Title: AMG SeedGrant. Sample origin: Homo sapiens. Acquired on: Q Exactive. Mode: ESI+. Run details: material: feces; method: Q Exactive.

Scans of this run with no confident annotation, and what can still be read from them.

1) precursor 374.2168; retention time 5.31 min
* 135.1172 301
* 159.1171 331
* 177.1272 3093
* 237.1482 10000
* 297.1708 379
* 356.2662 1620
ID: No formula scored well. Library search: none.

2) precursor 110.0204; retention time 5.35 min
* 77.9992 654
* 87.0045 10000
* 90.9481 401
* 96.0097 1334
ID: Likely magnesium adduct ion: MgC2H4N3O+.

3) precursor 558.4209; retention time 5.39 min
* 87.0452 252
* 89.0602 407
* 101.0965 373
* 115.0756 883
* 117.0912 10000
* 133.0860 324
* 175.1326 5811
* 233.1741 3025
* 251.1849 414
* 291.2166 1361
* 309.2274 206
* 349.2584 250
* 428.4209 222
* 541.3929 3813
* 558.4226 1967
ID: Low-mass fragments fit 117.0912 C6H13O2+, 115.0756 C6H11O2+. No formula scored well. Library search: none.

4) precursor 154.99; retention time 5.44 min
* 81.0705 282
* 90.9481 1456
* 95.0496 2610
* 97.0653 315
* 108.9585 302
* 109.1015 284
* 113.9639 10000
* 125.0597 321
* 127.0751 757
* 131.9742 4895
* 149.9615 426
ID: Likely iron adduct ion: FeC4H7N2O+.

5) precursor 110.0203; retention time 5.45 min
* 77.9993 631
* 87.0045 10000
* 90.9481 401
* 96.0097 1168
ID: Likely magnesium adduct ion: MgC2H4N3O+.

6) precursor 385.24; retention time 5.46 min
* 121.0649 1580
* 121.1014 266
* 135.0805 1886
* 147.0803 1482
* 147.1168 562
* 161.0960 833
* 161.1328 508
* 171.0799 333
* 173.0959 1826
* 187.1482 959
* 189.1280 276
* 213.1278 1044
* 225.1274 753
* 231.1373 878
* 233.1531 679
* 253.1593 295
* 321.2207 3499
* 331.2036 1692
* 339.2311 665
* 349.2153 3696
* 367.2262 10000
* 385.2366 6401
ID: Low-mass fragments fit 161.1328 C12H17+, 147.1168 C11H15+, 135.0805 C9H11O+, 121.0649 C8H9O+. No formula scored well. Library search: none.

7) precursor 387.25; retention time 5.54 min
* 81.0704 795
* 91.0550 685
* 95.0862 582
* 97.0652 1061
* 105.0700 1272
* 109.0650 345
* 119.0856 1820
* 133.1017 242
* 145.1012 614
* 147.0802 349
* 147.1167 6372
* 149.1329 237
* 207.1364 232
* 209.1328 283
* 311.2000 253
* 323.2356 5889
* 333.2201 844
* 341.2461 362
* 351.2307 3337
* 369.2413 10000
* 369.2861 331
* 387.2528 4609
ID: Low-mass fragments fit 147.1167 C11H15+, 145.1012 C11H13+, 119.0856 C9H11+, 105.0700 C8H9+, 97.0652 C6H9O+, 95.0862 C7H11+, 91.0550 C7H7+, 81.0704 C6H9+. No formula scored well. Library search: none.

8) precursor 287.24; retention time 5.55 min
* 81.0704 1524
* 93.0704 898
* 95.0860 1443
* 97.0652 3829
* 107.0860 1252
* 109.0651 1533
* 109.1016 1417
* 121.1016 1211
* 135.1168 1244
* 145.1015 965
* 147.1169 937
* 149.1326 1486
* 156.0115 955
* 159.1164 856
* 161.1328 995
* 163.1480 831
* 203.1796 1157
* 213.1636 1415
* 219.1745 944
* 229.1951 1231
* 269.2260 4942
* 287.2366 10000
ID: Low-mass fragments fit 81.0704 C6H9+. No formula scored well. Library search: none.

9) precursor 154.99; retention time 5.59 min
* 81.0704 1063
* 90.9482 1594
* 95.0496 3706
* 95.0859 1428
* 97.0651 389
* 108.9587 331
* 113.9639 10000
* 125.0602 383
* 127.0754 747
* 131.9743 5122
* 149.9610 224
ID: Likely iron adduct ion: FeC4H7N2O+.

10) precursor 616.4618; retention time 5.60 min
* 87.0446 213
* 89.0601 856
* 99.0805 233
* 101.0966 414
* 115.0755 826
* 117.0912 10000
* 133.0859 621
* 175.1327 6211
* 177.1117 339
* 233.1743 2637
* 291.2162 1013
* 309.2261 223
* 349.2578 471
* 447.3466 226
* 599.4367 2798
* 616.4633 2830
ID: Low-mass fragments fit 133.0859 C6H13O3+, 117.0912 C6H13O2+, 115.0755 C6H11O2+, 89.0601 C4H9O2+. No formula scored well. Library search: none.

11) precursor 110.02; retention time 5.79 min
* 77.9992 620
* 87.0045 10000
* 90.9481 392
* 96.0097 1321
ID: Likely magnesium adduct ion: MgC2H4N3O+.

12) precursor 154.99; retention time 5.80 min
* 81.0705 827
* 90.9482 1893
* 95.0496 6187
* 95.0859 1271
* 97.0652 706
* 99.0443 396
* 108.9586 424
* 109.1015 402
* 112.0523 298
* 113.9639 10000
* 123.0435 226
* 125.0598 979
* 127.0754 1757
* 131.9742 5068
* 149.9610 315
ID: Likely iron adduct ion: FeC4H7N2O+.

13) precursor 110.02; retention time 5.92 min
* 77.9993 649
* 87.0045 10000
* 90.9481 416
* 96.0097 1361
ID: Likely magnesium adduct ion: MgC2H4N3O+.

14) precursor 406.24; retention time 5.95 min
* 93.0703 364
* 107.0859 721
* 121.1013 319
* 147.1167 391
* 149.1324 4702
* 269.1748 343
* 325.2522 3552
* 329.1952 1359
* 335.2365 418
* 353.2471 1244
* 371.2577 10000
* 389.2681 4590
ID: Low-mass fragments fit 149.1324 C11H17+, 107.0859 C8H11+. No formula scored well. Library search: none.

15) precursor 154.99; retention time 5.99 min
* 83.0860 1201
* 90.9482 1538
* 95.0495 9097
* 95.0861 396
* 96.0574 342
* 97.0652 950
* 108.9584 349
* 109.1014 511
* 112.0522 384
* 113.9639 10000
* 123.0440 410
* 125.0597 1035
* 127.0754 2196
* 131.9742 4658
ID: Likely iron adduct ion: FeC4H7N2O+.

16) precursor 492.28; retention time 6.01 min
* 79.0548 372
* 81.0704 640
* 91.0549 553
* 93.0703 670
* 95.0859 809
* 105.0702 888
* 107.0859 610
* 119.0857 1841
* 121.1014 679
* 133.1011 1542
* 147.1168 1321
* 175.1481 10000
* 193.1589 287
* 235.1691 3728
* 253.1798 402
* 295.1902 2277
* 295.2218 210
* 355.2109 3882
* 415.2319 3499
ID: Low-mass fragments fit 147.1168 C11H15+, 133.1011 C10H13+, 121.1014 C9H13+, 119.0857 C9H11+, 107.0859 C8H11+, 105.0702 C8H9+, 95.0859 C7H11+, 93.0703 C7H9+, 91.0549 C7H7+, 81.0704 C6H9+. No formula scored well. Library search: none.

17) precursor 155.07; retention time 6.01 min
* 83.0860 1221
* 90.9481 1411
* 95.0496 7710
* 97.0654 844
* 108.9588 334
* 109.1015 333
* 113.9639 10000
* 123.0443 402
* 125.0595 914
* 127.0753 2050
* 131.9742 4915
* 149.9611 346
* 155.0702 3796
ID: Low-mass fragments fit 127.0753 C7H11O2+, 97.0654 C6H9O+, 95.0496 C6H7O+, 83.0860 C6H11+. No formula scored well. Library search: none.

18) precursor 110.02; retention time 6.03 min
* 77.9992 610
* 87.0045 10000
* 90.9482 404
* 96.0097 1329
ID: Likely magnesium adduct ion: MgC2H4N3O+.

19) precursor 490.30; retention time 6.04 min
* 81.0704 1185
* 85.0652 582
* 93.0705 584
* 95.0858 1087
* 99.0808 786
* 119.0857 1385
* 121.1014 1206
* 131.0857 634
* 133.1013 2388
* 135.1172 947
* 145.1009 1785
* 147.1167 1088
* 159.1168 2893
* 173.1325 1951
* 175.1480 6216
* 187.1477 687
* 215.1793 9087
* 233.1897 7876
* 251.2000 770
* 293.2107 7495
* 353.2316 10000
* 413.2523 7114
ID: Low-mass fragments fit 173.1325 C13H17+, 159.1168 C12H15+, 147.1167 C11H15+, 145.1009 C11H13+, 135.1172 C10H15+, 133.1013 C10H13+, 131.0857 C10H11+, 121.1014 C9H13+, 119.0857 C9H11+, 99.0808 C6H11O+, 95.0858 C7H11+, 93.0705 C7H9+, 85.0652 C5H9O+, 81.0704 C6H9+. No formula scored well. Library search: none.

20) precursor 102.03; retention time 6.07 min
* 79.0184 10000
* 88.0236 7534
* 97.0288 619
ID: No formula scored well. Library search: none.

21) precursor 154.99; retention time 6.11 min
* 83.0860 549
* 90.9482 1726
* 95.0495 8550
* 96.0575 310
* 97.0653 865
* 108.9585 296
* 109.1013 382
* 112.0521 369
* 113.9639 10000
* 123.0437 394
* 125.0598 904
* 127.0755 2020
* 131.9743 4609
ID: Likely iron adduct ion: FeC4H7N2O+.

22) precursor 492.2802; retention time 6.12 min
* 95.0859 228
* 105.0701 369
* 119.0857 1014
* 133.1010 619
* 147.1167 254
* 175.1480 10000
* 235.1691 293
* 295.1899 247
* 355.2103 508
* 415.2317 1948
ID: Low-mass fragments fit 133.1010 C10H13+, 119.0857 C9H11+. No formula scored well. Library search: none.
